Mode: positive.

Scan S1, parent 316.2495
25-100%	149.0601 [C9H9O2+]; 316.2486 [C17H34NO4+ (precursor)]
5-25%	85.0278 [C4H5O2+]; 99.9843; 105.0332 [C7H5O+]; 106.0383; 155.1434 [C10H19O+]; 216.1243 [C10H18NO4+]; 217.9640; 257.1742 [C14H25O4+]; 282.2756; 313.8647
0-5%	84.9602; 123.0431 [C7H7O2+]; 172.0287; 190.2103; 195.0309; 205.0491; 211.1452; 221.1266; 236.1196; 246.0704; 269.1302; 295.0681; 298.1516; 313.0275
Ion formula probably C17H34NO4+. Likely class: Fatty Acyls. Confidence 0.66. Elutes at 4.4 min.

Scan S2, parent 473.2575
25-100%	357.2796 [C21H41O2S+]; 358.2891
5-25%	95.0832; 115.0524; 132.8832; 141.0896; 147.1153; 149.1322 [C11H17+]; 194.1269; 202.1754; 208.0645; 221.1475; 226.0914; 231.2245; 233.1272; 263.1869 [C13H27O5+]; 275.1225; 339.2662; 349.9997; 359.2961; 360.8182; 368.9722; 371.9802; 447.2496; 449.2944; 452.0220; 470.7032
0-5%	119.0847 [C9H11+]; 122.1028; 160.0537; 161.1319 [C12H17+]; 163.1449; 165.0945 [C7H17O2S+]; 165.1248; 176.0365; 406.0511
Ion C24H41O7S+, likely [M+H]+ of C24H40O7S; structure open. Confidence 0.74. Elutes at 4.4 min.

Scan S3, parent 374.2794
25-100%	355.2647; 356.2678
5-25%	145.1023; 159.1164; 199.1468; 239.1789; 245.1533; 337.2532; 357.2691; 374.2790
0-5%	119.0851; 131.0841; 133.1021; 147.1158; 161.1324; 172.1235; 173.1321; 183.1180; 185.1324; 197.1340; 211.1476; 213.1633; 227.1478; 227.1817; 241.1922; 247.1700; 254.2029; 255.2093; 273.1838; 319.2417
Ranked ion formulas (unconfirmed): C22H36N3O2+ (score 0.83, explains 82%). Top candidate: [M+H]+ of C22H35N3O2. Under C22H36N3O2+: assigned ions: 273.1838 C18H25O2+, 245.1533 C16H21O2+, 239.1789 C18H23+, 213.1633 C16H21+, 199.1468 C15H19+, 159.1164 C12H15+, 145.1023 C11H13+. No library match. Elutes at 4.5 min.

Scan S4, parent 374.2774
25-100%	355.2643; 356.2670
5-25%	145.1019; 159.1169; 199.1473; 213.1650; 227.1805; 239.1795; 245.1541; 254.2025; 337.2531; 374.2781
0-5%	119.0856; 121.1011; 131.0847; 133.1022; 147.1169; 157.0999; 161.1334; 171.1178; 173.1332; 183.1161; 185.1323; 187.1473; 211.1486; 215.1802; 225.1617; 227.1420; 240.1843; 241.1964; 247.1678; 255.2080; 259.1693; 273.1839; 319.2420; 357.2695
By mass alone: 159.1169 C12H15+, 145.1019 C11H13+. Formula: undetermined. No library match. Elutes at 4.5 min.

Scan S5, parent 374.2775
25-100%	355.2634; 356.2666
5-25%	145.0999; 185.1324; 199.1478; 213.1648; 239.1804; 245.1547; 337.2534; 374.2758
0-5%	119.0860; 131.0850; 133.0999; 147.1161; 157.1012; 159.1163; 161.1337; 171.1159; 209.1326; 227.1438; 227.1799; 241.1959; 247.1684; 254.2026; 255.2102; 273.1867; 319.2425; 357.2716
Ranked ion formulas (unconfirmed): C22H36N3O2+ (score 0.60, explains 79%). Top candidate: [M+H]+ of C22H35N3O2. Under C22H36N3O2+: assigned ions: 255.2102 C19H27+, 245.1547 C16H21O2+, 239.1804 C18H23+, 227.1799 C17H23+, 213.1648 C16H21+, 199.1478 C15H19+, 185.1324 C14H17+, 159.1163 C12H15+. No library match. Elutes at 4.5 min.

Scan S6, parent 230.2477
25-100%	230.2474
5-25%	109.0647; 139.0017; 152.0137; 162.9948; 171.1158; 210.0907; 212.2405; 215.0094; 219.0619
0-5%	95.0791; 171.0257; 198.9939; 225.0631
Ion formula probably C14H32NO+. A better scan would help confirm this. Elutes at 4.6 min.

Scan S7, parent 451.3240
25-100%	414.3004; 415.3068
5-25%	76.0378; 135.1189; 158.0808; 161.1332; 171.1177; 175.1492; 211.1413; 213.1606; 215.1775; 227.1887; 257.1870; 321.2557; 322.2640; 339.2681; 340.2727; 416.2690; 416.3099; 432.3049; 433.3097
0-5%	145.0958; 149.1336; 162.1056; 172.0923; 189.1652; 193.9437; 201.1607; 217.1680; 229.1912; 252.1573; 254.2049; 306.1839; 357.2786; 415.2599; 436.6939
Glycoursodeoxycholic acid, CC(CCC(=O)NCC(=O)O)C1CCC2C3C(O)CC4CC(O)CCC4(C)C3CCC12C or a close isomer (C26H43NO5, [M+H]+). Likely class: Steroids and steroid derivatives. The selected precursor is its M+1 isotope peak. Confidence 0.92. Elutes at 4.7 min.

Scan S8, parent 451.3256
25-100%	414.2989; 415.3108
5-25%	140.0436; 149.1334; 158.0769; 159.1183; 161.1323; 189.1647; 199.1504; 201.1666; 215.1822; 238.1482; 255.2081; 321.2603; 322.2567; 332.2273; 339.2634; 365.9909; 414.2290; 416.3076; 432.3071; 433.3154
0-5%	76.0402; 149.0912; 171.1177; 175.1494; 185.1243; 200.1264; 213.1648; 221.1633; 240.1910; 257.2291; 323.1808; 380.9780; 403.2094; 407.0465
Ion formula probably C26H44NO5+. The selected precursor is its M+1 isotope peak. Confidence 0.88. Elutes at 4.7 min.

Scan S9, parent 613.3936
25-100%	365.3208; 383.3315 [C27H43O+]; 384.3352
5-25%	95.0126 [C5H3O2+]; 127.1124 [C8H15O+]; 141.0201; 201.1640 [C15H21+]; 203.1730; 215.1797 [C16H23+]; 256.2153; 355.3406; 401.3362; 402.3397; 541.3496 [C33H49O6+]; 559.3696; 560.3726; 577.3852; 578.3846; 595.3867 [C33H55O9+]
0-5%	128.0647; 161.1361; 173.1317; 177.0385; 177.1590; 189.1636; 202.1658; 217.0427; 225.1635; 257.2209; 271.2020; 315.2732; 366.3235; 373.0450; 403.3443; 466.1824; 467.9174
Ion C33H57O10+, likely [M+H]+ of C33H56O10; structure open. Likely class: Steroids and steroid derivatives. A better scan would help confirm this. Confidence 0.86. Elutes at 4.8 min.
Chance of each structure for C33H56O10 [M+H]+: cholestane-3,7,12,25-tetrol-3-glucuronide, CC(CCCC(C)(C)O)C1CCC2C3C(O)CC4CC(OC5OC(C(=O)O)C(O)C(O)C5O)CCC4(C)C3CC(O)C12C, p=37% | not listed, p=63%

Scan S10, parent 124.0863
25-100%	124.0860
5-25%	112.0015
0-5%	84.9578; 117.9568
Ion formula probably C6H10N3+. A better scan would help confirm this. Elutes at 4.8 min.

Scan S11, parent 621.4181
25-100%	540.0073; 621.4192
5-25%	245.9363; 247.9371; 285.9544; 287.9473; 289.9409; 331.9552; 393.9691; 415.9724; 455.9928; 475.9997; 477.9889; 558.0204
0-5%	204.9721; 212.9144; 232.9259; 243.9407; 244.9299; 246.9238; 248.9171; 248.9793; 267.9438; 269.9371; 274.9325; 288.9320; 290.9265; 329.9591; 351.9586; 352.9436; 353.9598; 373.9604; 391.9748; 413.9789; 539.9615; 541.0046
Composition C30H62NaO11+; not identified further. Another ion of the same compound would help confirm this. Elutes at 4.9 min.

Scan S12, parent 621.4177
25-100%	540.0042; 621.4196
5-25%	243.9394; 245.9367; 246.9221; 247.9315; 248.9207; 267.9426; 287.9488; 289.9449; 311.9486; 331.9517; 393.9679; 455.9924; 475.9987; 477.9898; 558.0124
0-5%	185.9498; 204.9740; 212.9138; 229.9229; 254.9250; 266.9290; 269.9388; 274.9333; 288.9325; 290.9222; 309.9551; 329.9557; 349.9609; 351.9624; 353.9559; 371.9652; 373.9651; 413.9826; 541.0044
Composition C30H62NaO11+; not identified further. Another ion of the same compound would help confirm this. Elutes at 4.9 min.

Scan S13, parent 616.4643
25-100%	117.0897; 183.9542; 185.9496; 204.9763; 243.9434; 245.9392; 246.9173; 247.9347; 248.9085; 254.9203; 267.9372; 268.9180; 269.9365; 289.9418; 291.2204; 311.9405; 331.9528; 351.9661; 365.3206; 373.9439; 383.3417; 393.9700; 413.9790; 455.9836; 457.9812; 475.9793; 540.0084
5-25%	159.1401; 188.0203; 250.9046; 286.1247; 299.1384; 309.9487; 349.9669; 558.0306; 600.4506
Composition C30H66NO11+; not identified further. A better scan would help confirm this. Some main peaks are unassigned, so the spectrum may be mixed. Elutes at 4.9 min.

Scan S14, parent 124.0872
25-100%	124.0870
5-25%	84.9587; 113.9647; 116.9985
Ion formula probably C6H10N3+. Elutes at 5.0 min.

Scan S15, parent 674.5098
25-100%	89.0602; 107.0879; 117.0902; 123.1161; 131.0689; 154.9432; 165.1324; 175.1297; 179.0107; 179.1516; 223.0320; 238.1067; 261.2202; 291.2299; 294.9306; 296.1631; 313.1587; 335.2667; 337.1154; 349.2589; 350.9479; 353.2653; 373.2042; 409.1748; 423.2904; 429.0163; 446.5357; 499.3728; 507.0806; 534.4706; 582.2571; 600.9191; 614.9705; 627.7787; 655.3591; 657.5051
Ion formula probably C33H72NO12+. A better scan would help confirm this. Elutes at 5.1 min.

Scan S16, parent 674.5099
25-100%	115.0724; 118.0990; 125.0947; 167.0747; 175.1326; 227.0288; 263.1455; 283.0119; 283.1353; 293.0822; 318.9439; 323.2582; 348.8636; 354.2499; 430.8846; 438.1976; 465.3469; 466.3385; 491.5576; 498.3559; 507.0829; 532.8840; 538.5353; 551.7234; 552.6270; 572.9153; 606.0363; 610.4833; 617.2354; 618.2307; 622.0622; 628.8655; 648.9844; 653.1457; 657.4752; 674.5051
Ion formula probably C33H72NO12+. A better scan would help confirm this. Elutes at 5.1 min.

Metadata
Source: Homo sapiens
Mass spectrometer: impact
Clinical group: healthy
Material: feces
Method: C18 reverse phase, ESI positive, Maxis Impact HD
Extract: ethanol-water (9:1)
Time: day 12
Title: Malawi Legume Study
Tags: Stool, metabolomics
